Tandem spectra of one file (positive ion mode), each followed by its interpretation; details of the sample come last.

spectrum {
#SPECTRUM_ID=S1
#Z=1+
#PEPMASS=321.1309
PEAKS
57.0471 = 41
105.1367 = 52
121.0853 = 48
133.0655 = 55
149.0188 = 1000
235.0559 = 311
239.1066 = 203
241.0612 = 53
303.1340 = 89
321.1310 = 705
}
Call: Best ion formula, uncertain: C15H22NaO6+. This ion alone may not settle the call. Eluted at 3.1 min.

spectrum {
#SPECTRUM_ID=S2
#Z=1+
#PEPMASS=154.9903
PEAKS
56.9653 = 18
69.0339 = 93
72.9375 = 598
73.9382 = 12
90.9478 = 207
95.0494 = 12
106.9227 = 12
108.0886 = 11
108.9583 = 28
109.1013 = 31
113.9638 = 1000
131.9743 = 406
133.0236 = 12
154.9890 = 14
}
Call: Likely inorganic or metal-containing ion. Eluted at 3.0 min.

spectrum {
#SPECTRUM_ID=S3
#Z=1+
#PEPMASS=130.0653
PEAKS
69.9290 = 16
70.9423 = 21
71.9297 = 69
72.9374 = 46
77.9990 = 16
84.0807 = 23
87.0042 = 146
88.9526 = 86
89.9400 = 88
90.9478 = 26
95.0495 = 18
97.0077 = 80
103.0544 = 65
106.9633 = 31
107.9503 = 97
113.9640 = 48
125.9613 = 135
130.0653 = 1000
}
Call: Best ion formula, uncertain: C9H8N+. Eluted at 3.1 min.

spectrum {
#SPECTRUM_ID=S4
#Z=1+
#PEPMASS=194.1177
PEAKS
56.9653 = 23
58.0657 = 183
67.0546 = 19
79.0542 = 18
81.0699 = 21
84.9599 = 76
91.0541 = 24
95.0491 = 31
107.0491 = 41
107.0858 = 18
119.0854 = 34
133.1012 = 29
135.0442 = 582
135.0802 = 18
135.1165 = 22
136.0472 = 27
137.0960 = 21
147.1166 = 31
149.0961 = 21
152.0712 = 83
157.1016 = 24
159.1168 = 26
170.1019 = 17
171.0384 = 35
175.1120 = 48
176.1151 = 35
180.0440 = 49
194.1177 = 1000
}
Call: C11H16NO2+; most likely C11H15NO2 as [M+H]+. No structure assigned. Eluted at 3.1 min.
Peaks: 194.1177 precursor; 152.0712 C8H10NO2+; 135.0442 C8H7O2+; 133.1012 C10H13+; 119.0854 C9H11+; 107.0491 C7H7O+; 95.0491 C6H7O+; 91.0541 C7H7+; 58.0657 C3H8N+

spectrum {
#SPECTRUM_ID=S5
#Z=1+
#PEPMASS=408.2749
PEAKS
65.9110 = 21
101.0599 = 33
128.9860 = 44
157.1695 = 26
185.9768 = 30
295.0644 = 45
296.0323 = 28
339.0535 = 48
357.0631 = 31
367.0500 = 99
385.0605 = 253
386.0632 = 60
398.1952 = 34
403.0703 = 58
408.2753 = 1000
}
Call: Best ion formula, uncertain: C23H38NO5+. A better scan would help confirm this. Eluted at 3.1 min.

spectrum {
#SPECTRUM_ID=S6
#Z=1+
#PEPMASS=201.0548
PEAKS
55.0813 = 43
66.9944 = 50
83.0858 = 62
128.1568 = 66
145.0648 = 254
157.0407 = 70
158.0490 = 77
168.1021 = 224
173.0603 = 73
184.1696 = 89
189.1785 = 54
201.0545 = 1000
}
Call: Best ion formula, uncertain: C12H9O3+. Eluted at 3.1 min.

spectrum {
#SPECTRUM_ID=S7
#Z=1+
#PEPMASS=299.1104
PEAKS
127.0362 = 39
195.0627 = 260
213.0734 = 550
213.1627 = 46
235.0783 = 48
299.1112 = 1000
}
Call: [M+Na]+ of C12H20O7, probably 3R-[3R-(3R-Hydroxybutyryloxy)-butyryloxy)buteric acid, CC(O)CC(=O)OC(C)CC(=O)OC(C)CC(=O)O. Eluted at 3.0 min.
Peaks: 299.1112 precursor; 235.0783 C7H16NaO7+; 213.0734 C8H14NaO5+; 195.0627 C8H12NaO4+; 127.0362 C4H8NaO3+
Structure candidates for C12H20O7 [M+Na]+, most likely first: 3R-[3R-(3R-Hydroxybutyryloxy)-butyryloxy)buteric acid, CC(O)CC(=O)OC(C)CC(=O)OC(C)CC(=O)O 0.71; not listed 0.29

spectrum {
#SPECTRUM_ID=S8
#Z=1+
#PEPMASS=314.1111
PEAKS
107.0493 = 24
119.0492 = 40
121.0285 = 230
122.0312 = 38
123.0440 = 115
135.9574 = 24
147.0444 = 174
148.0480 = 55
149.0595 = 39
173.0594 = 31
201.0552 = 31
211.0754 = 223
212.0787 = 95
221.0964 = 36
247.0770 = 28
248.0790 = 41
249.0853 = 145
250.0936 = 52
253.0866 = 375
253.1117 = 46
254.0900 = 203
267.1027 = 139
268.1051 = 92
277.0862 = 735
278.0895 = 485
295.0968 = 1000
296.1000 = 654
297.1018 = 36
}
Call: Precursor loses H2O to 296.1000, 2 H2O to 278.0895, C2H4O2 to 254.0900. Fragments with one fitting formula: 123.0440 C7H7O2+. Eluted at 3.1 min.

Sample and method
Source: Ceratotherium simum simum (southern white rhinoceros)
Acquired on: Q Exactive
Sample: sex: female; extract: methanol-water (1:1); health: healthy; method: C18 reverse phase, positive ESI, Q Exactive; material: feces
Study: SD Zoo - Rhino fecal samples 2019
